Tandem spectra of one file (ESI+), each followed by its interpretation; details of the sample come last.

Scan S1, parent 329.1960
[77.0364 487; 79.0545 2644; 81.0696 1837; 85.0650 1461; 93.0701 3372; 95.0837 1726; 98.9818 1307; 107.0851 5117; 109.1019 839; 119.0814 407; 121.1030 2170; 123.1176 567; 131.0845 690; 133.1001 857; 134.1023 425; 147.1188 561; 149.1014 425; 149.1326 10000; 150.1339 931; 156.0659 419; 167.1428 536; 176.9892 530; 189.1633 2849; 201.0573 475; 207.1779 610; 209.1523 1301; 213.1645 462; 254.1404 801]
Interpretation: Ion C17H29O6+, likely [M+H]+ of C17H28O6; structure open. Class: Carboxylic acids and derivatives. (p = 0.84). Elutes at 3.5 min.
Peaks: 79.0545 C6H7+ | 81.0696 C6H9+ | 85.0650 C5H9O+ | 93.0701 C7H9+ | 107.0851 C8H11+ | 109.1019 C8H13+ | 123.1176 C9H15+ | 131.0845 C10H11+ (loss of C7H18O6) | 133.1001 C10H13+ (loss of C7H16O6) | 149.1326 C11H17+ (loss of C6H12O6) | 167.1428 C11H19O+ (loss of C6H10O5) | 189.1633 C14H21+ (loss of C3H8O6) | 209.1523 C13H21O2+ (loss of C4H8O4) | 213.1645 C16H21+ (loss of CH8O6)

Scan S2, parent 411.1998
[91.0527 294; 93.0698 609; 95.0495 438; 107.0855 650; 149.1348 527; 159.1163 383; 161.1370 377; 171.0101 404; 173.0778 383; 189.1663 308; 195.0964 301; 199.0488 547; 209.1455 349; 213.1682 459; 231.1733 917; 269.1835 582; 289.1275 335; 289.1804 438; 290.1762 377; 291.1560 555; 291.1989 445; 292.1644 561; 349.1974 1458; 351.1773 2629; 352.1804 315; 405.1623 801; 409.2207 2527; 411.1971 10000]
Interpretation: Best ion formula, uncertain: C19H32NaO8+. Elutes at 3.5 min.

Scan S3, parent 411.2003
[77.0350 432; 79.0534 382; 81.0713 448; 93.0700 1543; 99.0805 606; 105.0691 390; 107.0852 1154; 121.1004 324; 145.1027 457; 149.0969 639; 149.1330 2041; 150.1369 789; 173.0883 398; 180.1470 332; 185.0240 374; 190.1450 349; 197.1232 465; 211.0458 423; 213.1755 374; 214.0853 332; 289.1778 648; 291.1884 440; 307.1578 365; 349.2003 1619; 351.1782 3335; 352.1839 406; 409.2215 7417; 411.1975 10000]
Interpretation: Ion C19H32NaO8+, likely [M+Na]+ of C19H32O8; structure open. Elutes at 3.5 min.

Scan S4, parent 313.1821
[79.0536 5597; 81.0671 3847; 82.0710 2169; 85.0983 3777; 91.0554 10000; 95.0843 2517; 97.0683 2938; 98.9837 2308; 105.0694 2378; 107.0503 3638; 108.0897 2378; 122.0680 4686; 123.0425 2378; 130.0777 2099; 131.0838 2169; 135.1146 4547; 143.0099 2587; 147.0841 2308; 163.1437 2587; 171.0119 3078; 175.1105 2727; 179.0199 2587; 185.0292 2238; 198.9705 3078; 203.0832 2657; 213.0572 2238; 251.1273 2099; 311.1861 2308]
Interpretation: By mass alone: 105.0694 C8H9+, 79.0536 C6H7+. Elutes at 3.5 min.

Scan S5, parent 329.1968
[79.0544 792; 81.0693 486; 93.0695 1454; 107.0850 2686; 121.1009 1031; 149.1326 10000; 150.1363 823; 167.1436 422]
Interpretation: Ion C17H29O6+, likely [M+H]+ of C17H28O6; structure open. Class: Carboxylic acids and derivatives. (p = 0.90). Elutes at 3.6 min.
Peaks: 79.0544 C6H7+ | 81.0693 C6H9+ | 93.0695 C7H9+ | 107.0850 C8H11+ | 121.1009 C9H13+ | 149.1326 C11H17+ (loss of C6H12O6) | 167.1436 C11H19O+ (loss of C6H10O5)

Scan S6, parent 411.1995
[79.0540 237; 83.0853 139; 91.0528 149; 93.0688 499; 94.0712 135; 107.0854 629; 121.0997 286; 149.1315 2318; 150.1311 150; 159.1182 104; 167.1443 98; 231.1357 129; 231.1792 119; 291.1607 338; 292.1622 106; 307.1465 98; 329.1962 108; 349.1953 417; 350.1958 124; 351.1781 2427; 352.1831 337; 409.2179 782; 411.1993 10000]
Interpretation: Ion C19H32NaO8+, likely [M+Na]+ of C19H32O8; structure open. A better scan would help confirm this. (p = 0.84). Elutes at 3.6 min.
Peaks: 79.0540 C6H7+ | 83.0853 C6H11+ | 93.0688 C7H9+ | 107.0854 C8H11+ | 149.1315 C11H17+ | 231.1357 C13H20NaO2+ (loss of C6H12O6) | 329.1962 C17H29O6+ (loss of C2H3NaO2) | 351.1781 C17H28NaO6+ (loss of C2H4O2) | 411.1993 precursor

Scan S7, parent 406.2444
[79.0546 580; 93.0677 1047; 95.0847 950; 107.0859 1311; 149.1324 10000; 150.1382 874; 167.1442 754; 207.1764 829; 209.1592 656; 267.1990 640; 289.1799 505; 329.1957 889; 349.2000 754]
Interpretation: Ion C19H36NO8+, likely [M+NH4]+ of C19H32O8; structure open. (p = 0.73). Elutes at 3.6 min.
Peaks: 79.0546 C6H7+ | 95.0847 C7H11+ | 107.0859 C8H11+ | 149.1324 C11H17+ | 289.1799 C18H25O3+ (loss of CH11NO5) | 329.1957 C17H29O6+ (loss of C2H7NO2)

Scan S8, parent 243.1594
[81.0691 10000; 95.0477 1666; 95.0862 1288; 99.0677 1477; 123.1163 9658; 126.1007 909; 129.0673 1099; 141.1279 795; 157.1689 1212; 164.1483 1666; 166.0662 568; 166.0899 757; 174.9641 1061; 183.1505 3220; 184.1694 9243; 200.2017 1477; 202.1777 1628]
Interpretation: The ion is C13H23O4+. A better scan would help confirm this. Elutes at 3.6 min.

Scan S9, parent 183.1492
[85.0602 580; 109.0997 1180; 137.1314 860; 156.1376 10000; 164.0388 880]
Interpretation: Ion C10H19N2O+, likely [M+H]+ of C10H18N2O; structure open. A better scan would help confirm this. (p = 0.92). Elutes at 3.6 min.
Peaks: 156.1376 C9H18NO+ (loss of HCN)

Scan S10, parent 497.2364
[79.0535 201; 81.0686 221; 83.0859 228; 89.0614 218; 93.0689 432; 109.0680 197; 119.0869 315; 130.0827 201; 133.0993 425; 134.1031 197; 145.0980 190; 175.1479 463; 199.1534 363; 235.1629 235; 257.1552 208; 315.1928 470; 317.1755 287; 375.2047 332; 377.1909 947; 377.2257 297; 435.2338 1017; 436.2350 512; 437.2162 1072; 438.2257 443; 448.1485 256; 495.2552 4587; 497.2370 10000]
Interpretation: Best ion formula, uncertain: C25H37O10+. A better scan would help confirm this. Elutes at 3.6 min.

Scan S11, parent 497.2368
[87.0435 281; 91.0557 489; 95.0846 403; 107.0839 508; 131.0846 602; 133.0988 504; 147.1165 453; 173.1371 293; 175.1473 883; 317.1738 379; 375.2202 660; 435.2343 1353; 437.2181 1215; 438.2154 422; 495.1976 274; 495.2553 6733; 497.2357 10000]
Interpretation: Best ion formula, uncertain: C25H37O10+. A better scan would help confirm this. Elutes at 3.6 min.

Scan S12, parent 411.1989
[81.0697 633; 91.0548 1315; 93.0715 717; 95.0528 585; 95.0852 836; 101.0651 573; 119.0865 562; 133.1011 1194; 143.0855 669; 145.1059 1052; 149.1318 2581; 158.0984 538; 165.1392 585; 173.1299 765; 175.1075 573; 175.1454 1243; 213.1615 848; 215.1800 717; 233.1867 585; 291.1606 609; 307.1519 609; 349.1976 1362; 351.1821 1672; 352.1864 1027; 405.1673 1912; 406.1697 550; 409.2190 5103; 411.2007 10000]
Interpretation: Best ion formula, uncertain: C19H32NaO8+. A better scan would help confirm this. Elutes at 3.6 min.

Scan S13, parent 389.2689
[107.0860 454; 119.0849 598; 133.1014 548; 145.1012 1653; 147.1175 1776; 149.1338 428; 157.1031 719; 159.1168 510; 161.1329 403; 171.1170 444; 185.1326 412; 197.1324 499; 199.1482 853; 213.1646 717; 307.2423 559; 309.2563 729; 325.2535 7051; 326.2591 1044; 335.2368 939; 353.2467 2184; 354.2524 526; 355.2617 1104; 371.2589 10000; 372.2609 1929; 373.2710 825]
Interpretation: Tentatively 3,12-Diketocholanic acid, CC(CCC(=O)O)C1CCC2C3CCC4CC(=O)CCC4(C)C3CC(=O)C12C or a related isomer (C24H36O4, [M+H]+). (p = 0.51). Elutes at 3.6 min.
Peaks: 107.0860 C8H11+ | 119.0849 C9H11+ | 133.1014 C10H13+ | 145.1012 C11H13+ | 147.1175 C11H15+ | 159.1168 C12H15+ | 161.1329 C12H17+ | 171.1170 C13H15+ | 185.1326 C14H17+ | 197.1324 C15H17+ (loss of C9H20O4) | 199.1482 C15H19+ (loss of C9H18O4) | 213.1646 C16H21+ (loss of C8H16O4) | 307.2423 C23H31+ (loss of CH6O4) | 309.2563 C23H33+ (loss of CH4O4) | 325.2535 C23H33O+ (loss of CH2O2 + H2O) | 335.2368 C24H31O+ (loss of 3 H2O) | 353.2467 C24H33O2+ (loss of 2 H2O) | 371.2589 C24H35O3+ (loss of H2O)
Possible structures for C24H36O4 [M+H]+ (probability): 3,12-Diketocholanic acid, CC(CCC(=O)O)C1CCC2C3CCC4CC(=O)CCC4(C)C3CC(=O)C12C (32%) | 7,12-Dioxo-5beta-cholan-24-oic acid, CC(CCC(=O)O)C1CCC2C3C(=O)CC4CCCCC4(C)C3CC(=O)C12C (5%) | none of these (63%)

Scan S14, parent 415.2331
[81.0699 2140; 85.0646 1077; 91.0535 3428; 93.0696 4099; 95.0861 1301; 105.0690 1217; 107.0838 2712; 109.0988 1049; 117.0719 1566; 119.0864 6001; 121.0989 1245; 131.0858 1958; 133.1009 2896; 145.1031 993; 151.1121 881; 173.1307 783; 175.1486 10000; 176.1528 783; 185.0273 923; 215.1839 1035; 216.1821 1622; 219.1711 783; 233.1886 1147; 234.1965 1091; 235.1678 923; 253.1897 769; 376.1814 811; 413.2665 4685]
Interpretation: Ion C21H35O8+, likely [M+H]+ of C21H34O8; structure open. A better scan would help confirm this. (p = 0.84). Elutes at 3.6 min.
Peaks: 81.0699 C6H9+ | 85.0646 C5H9O+ | 91.0535 C7H7+ | 93.0696 C7H9+ | 95.0861 C7H11+ | 105.0690 C8H9+ | 131.0858 C10H11+ | 133.1009 C10H13+ | 151.1121 C10H15O+ | 175.1486 C13H19+ | 233.1886 C16H25O+ (loss of C5H10O7) | 234.1965 C16H26O+• | 235.1678 C15H23O2+ (loss of C6H12O6)

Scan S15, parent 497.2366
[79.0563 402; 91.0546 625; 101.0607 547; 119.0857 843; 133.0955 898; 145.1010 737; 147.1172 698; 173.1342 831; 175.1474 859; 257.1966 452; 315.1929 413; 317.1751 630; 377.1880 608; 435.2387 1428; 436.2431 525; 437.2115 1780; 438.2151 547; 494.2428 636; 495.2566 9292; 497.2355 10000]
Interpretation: Best ion formula, uncertain: C25H37O10+. A better scan would help confirm this. Elutes at 3.6 min.

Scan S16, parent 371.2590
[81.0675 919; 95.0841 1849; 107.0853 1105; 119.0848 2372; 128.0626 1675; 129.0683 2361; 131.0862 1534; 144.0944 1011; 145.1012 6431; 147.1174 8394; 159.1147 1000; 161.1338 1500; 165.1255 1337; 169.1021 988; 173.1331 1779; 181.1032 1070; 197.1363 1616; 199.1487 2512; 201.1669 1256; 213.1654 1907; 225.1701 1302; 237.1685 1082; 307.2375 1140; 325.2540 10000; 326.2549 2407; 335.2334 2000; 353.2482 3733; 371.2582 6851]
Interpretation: The ion is C24H35O3+. A better scan would help confirm this. Elutes at 3.6 min.

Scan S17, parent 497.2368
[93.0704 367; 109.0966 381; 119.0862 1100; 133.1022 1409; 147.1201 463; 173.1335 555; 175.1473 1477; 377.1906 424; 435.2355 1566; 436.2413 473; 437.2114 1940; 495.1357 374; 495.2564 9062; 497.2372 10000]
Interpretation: Best ion formula, uncertain: C25H37O10+. A better scan would help confirm this. Elutes at 3.6 min.

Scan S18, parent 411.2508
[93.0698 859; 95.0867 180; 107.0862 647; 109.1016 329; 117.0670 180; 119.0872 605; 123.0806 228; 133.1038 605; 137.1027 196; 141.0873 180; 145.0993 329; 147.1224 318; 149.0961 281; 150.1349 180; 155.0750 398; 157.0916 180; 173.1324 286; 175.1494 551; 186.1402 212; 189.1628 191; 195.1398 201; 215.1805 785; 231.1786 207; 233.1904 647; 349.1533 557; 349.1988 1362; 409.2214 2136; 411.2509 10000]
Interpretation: Best ion formula, uncertain: C24H36NaO4+. A better scan would help confirm this. Elutes at 3.6 min.

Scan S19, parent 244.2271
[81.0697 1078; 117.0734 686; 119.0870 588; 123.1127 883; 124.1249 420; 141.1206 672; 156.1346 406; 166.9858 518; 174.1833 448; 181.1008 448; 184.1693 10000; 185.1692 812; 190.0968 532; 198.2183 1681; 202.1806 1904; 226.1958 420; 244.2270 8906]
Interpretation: Tentatively N-lauroylethanolamine, CCCCCCCCCCCC(=O)NCCO or a related isomer (C14H29NO2, [M+H]+). A better scan would help confirm this. (p = 0.55). Elutes at 3.7 min.
Peaks: 81.0697 C6H9+ (loss of C8H21NO2) | 184.1693 C11H22NO+ (loss of C3H8O) | 202.1806 C11H24NO2+ (loss of C3H6) | 244.2270 precursor
Possible structures for C14H29NO2 [M+H]+ (probability): N-lauroylethanolamine, CCCCCCCCCCCC(=O)NCCO (46%) | none of these (54%)

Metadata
Species: Homo sapiens
Mass spectrometer: maXis
Extract: 90% ethanol
Material: feces (swab extract)
Project: AMG 500 09202016
